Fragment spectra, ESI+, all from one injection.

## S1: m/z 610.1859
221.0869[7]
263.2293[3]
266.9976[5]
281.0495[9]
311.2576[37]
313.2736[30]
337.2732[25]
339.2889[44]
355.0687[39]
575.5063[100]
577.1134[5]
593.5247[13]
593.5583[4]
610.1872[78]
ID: Likely siloxane background ion. RT = 7.6 min

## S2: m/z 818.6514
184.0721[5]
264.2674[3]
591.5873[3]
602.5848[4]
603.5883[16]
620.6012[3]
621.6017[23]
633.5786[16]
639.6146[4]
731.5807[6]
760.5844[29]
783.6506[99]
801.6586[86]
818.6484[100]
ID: Tentative composition C47H89NNaO8+. Another ion of the same compound would help confirm this. RT = 7.7 min

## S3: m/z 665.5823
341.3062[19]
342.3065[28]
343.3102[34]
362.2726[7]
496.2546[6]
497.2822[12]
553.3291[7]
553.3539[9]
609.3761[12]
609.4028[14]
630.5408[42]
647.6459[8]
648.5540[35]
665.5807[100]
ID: Precursor loses NH3 to 648.5540. Formula candidates: C40H77N2O5+ (score 0.39, explains 54%). RT = 8.1 min

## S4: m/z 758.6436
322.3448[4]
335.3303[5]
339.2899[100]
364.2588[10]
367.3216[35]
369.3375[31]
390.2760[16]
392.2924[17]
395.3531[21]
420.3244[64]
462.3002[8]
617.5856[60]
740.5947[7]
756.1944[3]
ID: Formula candidates: C44H89NO6P+ (score 0.62, explains 94%). Under C44H89NO6P+: fragments: 617.5856 C41H77O3+, 462.3002 C23H45NO6P+, 420.3244 C22H47NO4P+, 395.3531 C25H47O3+, 369.3375 C23H45O3+, 367.3216 C23H43O3+, 364.2588 C18H39NO4P+, 339.2899 C21H39O3+, 335.3303 C23H43O+, 322.3448 C22H44N+. RT = 8.3 min

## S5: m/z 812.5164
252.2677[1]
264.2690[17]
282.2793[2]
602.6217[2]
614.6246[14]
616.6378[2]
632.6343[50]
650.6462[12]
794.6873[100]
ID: Tentative composition C43H74NO13+. Much of the strong signal is not assigned to this ion. RT = 8.3 min

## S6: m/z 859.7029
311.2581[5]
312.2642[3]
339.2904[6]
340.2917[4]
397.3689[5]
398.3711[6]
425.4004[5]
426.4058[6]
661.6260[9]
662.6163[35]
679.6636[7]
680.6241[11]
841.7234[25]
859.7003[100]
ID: A weak lead: PC 41:1, C49H96NO8P, [M+H]+. The selected precursor is its M+1 isotope peak. RT = 8.7 min

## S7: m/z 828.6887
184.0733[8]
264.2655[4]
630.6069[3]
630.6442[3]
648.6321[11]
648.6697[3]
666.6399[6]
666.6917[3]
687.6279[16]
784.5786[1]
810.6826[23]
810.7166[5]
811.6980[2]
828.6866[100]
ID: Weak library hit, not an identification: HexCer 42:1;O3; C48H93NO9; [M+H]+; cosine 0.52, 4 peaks. RT = 9.1 min

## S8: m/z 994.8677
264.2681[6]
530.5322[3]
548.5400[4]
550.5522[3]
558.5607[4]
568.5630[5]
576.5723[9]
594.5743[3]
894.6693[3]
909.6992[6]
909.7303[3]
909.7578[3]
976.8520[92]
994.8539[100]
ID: C60H116NO9+; most likely C60H115NO9 as [M+H]+. No structure assigned. RT = 9.5 min.
Chance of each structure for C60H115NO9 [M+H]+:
  CCCCCCCCCCCCCC=CC(O)C(COC1OC(CO)C(O)C(O)C1OC(=O)CCCCCCCCCCCCCCC)NC(=O)CCCCCCCCCCCCCCCCCCC (in silico): 17%
  CCCCCCCCCCCCCC=CC(O)C(COC1OC(COC(=O)CCCCCCCCCCCCCCC)C(O)C(O)C1O)NC(=O)CCCCCCCCCCCCCCCCCCC (in silico): 4%
  none of these: 79%
Assigned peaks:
  m/z 994.8539 C60H116NO9+ precursor
  m/z 976.8520 C60H114NO8+
  m/z 576.5723 C38H74NO2+
  m/z 568.5630 C36H74NO3+
  m/z 558.5607 C38H72NO+
  m/z 548.5400 C36H70NO2+
  m/z 264.2681 C18H34N+

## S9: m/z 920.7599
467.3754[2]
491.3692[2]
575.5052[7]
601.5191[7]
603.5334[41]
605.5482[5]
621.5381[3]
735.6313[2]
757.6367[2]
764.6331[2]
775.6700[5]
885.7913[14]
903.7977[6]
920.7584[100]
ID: Tentative composition C59H100NO6+. RT = 9.7 min

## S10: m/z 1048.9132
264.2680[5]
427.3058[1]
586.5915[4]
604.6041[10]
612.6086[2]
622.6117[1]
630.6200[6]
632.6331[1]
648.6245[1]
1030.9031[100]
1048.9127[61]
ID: Tentative composition C64H122NO9+. RT = 9.9 min.
Assigned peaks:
  m/z 1048.9127 C64H122NO9+ precursor
  m/z 1030.9031 C64H120NO8+
  m/z 630.6200 C42H80NO2+
  m/z 604.6041 C40H78NO2+
  m/z 586.5915 C40H76NO+
  m/z 264.2680 C18H34N+

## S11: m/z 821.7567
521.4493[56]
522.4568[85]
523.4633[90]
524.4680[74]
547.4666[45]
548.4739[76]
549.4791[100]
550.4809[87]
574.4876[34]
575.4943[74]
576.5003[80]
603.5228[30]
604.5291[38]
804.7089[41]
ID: Tentative composition C52H101O6+. Another ion of the same compound would help confirm this. RT = 9.9 min

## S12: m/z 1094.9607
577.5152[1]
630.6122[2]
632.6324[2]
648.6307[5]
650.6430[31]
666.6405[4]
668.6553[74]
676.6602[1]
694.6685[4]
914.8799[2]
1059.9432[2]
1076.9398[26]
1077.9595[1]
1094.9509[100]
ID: C66H128NO10+; most likely C66H127NO10 as [M+H]+. No structure assigned. A better scan would help confirm this. RT = 10.2 min.
Assigned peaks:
  m/z 1094.9509 C66H128NO10+ precursor
  m/z 1076.9398 C66H126NO9+
  m/z 694.6685 C44H88NO4+
  m/z 668.6553 C42H86NO4+
  m/z 666.6405 C42H84NO4+
  m/z 650.6430 C42H84NO3+
  m/z 648.6307 C42H82NO3+

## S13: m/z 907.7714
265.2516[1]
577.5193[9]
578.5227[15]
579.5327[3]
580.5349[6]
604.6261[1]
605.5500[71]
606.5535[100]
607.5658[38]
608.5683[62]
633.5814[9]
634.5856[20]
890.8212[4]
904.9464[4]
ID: Tentative composition C57H104NaO6+. This spectrum alone may not be enough to confirm it. RT = 11.1 min

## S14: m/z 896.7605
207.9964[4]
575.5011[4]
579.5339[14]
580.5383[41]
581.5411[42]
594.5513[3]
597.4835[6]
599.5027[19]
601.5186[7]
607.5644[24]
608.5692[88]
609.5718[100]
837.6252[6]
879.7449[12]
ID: Tentative composition C55H103NNaO6+. Another ion of the same compound would help confirm this. RT = 11.2 min.
Assigned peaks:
  m/z 879.7449 C55H100NaO6+
  m/z 608.5692 C40H75NNaO+
  m/z 597.4835 C37H66NaO4+
  m/z 580.5383 C38H71NNaO+

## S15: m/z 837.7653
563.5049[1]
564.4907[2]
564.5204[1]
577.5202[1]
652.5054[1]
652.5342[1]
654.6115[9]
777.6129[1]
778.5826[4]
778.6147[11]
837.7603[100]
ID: Tentative composition C51H101N2O6+. Another ion of the same compound would help confirm this. RT = 11.2 min

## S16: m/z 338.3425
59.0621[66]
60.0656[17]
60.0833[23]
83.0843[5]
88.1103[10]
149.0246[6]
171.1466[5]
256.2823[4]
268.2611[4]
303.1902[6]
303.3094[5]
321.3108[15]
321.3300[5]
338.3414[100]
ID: The ion is C22H44NO+. A better scan would help confirm this. RT = 11.4 min

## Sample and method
Sample origin: Mus musculus
Sample metadata: strain: C57BL/6; material: sciatic nerve; treatment: high-fat diet plus streptozotocin; time: 16 weeks of age
Data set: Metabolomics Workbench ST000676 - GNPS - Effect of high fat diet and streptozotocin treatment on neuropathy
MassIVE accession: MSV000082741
